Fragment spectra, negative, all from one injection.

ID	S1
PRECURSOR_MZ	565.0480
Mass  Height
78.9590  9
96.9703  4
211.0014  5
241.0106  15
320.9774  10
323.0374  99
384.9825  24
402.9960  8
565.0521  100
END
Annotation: Ion formula C15H23N2O17P2-; adduct and structure open. Likely class: Pyrimidine nucleotides. This scan alone may not settle the call. RT = 455 s.
Peaks: 78.9590 O3P-; 96.9703 H2O4P-; 402.9960 C9H13N2O12P2-; 565.0521 C15H23N2O17P2- (precursor)

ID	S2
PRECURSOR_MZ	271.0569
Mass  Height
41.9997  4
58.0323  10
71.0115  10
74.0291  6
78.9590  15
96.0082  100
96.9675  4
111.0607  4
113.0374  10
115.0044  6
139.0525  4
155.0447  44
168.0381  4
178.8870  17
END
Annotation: C10H11N2O7-; most likely C10H12N2O7 as [M-H]-. No structure assigned. RT = 461 s

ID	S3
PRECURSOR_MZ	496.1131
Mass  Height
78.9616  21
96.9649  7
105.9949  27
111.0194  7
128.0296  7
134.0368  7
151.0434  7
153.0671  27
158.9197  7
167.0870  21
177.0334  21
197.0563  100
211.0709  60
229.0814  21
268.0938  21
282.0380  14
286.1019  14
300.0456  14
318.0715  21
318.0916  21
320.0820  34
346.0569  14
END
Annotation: Losses from the precursor: C6H8O6 to 320.0820. Low-mass fragments fit 111.0194 C4H3N2O2-. RT = 446 s

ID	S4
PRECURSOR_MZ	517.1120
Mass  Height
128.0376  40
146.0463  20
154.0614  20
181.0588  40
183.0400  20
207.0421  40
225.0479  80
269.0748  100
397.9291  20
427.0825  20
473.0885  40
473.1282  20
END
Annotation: Ranked ion formulas (unconfirmed): C15H27N4O12P2-, score 0.22. RT = 424 s

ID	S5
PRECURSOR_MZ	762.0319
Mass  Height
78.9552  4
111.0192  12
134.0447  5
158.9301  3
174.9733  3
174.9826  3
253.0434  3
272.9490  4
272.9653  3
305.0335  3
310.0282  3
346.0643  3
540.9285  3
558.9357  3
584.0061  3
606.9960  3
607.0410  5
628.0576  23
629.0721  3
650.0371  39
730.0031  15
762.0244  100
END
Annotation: Losses from the precursor: CH4O to 730.0031. Low-mass fragments fit 111.0192 C4H3N2O2-. RT = 444 s

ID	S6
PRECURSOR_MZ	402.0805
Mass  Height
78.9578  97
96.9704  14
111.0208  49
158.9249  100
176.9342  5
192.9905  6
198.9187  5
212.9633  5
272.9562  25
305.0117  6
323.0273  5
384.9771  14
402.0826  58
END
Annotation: Reads as inorganic or metal-containing ion. The spectrum may be mixed. RT = 459 s

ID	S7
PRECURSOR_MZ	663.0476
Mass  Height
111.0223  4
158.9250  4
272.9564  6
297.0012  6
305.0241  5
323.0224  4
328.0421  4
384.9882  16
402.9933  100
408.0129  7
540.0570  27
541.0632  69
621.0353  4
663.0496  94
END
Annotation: Ranked ion formulas (unconfirmed): C20H24O23P-, score 0.23. RT = 443 s

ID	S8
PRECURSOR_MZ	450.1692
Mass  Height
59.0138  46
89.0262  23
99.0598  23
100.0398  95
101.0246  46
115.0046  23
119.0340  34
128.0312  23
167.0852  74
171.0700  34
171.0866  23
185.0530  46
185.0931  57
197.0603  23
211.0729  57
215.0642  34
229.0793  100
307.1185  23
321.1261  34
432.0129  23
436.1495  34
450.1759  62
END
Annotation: C17H28N3O11-; most likely C17H29N3O11 as [M-H]-. No structure assigned. RT = 446 s.
Peaks: 59.0138 C2H3O2-; 100.0398 C4H6NO2-; 101.0246 C4H5O3-; 115.0046 C4H3O4-; 119.0340 C4H7O4-; 167.0852 C13H11-; 185.0931 C8H13N2O3-; 197.0603 C13H9O2-; 211.0729 C9H11N2O4-; 307.1185 C16H19O6-; 450.1759 C17H28N3O11- (precursor)
Possible structures for C17H29N3O11 [M-H]- (probability): CC(=O)NC1C(OC(C)C(N)C(=O)NC(CCC(=O)O)C(=O)O)OC(CO)C(O)C1O (in silico), p=0.12; other, p=0.88

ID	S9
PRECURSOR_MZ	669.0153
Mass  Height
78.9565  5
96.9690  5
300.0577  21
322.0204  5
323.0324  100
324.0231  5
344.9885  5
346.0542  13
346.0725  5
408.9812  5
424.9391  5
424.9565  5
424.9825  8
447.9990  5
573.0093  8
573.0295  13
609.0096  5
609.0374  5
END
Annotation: Ranked ion formulas (unconfirmed): C25H18O20P-, score 0.23. The spectrum may be mixed. RT = 459 s

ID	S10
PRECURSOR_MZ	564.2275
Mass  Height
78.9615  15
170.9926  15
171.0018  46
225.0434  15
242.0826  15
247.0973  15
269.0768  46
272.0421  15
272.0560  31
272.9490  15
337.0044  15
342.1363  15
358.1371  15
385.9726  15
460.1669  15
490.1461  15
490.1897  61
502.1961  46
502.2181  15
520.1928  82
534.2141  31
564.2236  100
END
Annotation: Losses from the precursor: CH2O to 534.2141. RT = 422 s

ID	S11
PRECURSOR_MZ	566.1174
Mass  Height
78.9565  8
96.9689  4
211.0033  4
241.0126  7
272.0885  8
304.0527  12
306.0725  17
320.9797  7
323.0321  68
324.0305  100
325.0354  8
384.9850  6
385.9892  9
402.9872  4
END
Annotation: Ranked ion formulas (unconfirmed): C16H30N3O15P2-, score 0.21. RT = 460 s

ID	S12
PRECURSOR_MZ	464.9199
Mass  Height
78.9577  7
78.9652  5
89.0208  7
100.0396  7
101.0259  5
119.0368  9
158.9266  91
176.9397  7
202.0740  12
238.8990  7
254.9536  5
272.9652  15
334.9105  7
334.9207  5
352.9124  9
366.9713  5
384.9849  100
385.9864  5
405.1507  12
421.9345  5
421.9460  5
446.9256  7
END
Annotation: Reads as inorganic or metal-containing ion. RT = 440 s

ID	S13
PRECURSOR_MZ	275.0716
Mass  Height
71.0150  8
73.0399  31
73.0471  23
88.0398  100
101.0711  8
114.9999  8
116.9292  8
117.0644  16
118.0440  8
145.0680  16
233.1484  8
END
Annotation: Tentative composition C10H15N2O5S-. This ion alone may not settle the call. The spectrum may be mixed. RT = 428 s.
Peaks: 71.0150 C3H3O2-; 73.0399 C2H5N2O-; 88.0398 C3H6NO2-; 101.0711 C4H9N2O-; 145.0680 C7H13OS-

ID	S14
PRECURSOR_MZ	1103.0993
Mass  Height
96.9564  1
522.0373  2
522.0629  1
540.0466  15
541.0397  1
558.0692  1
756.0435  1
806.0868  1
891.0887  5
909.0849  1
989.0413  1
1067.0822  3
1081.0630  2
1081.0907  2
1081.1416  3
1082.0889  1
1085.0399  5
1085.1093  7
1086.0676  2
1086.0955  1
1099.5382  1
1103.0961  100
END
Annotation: Losses from the precursor: NH3 to 1086.0676, 2 H2O to 1067.0822. RT = 437 s

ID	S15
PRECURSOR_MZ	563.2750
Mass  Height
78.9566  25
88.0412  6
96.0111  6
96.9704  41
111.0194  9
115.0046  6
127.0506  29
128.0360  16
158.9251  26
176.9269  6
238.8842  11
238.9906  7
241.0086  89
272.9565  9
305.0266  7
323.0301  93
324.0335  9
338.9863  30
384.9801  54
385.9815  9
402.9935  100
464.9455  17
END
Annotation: Low-mass fragments fit 115.0046 C4H3O4-, 88.0412 C3H6NO2-. RT = 457 s

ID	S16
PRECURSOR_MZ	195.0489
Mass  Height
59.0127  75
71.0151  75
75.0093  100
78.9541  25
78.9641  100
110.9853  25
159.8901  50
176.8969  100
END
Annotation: Low-mass fragments fit 71.0151 C3H3O2-, 59.0127 C2H3O2-. RT = 463 s

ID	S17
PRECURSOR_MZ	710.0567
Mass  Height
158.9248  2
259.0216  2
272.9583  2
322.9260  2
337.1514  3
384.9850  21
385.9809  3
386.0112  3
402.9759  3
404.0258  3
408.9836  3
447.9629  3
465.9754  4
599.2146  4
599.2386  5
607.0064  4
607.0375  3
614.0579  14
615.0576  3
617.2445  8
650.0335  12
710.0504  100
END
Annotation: Ranked ion formulas (unconfirmed): C24H24NO22S-, score 0.09. Losses from the precursor: C2H4O2 to 650.0335. RT = 445 s

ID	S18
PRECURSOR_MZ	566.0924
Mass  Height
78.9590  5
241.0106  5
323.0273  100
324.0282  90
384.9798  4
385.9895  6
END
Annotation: Ranked ion formulas (unconfirmed): C20H25NO16P-, score 0.19. RT = 455 s

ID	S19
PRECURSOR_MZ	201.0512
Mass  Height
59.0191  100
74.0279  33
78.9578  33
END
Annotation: Ion formula C7H9N2O5-; adduct and structure open. This ion alone may not settle the call. Much of the strong signal is not assigned to this ion. The spectrum may be mixed. RT = 433 s

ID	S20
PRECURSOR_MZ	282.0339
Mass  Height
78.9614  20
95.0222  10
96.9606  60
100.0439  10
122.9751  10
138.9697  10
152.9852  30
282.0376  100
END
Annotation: Reads as inorganic or metal-containing ion. RT = 438 s

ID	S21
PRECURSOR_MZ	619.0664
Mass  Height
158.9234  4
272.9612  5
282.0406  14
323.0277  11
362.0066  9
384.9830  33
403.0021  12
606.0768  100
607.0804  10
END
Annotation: Tentative composition C17H25N4O17P2-. This scan alone may not settle the call. Much of the strong signal is not assigned to this ion. RT = 458 s

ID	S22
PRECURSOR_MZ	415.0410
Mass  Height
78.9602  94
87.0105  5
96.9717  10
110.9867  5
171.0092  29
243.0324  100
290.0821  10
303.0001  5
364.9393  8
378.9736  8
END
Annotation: Ranked ion formulas (unconfirmed): C14H17N4O5P2S-, score 0.18. RT = 447 s

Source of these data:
Organism or sample type: Homo sapiens
MS platform: ABI Sciex 6600 TripleTOF
Preparation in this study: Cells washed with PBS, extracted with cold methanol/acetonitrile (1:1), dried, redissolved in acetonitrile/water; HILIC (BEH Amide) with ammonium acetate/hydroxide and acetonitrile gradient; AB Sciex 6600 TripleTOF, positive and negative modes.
Material: Cultured cells
Strain: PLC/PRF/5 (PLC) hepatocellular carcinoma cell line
Genotype: circLARP2 knockout
Run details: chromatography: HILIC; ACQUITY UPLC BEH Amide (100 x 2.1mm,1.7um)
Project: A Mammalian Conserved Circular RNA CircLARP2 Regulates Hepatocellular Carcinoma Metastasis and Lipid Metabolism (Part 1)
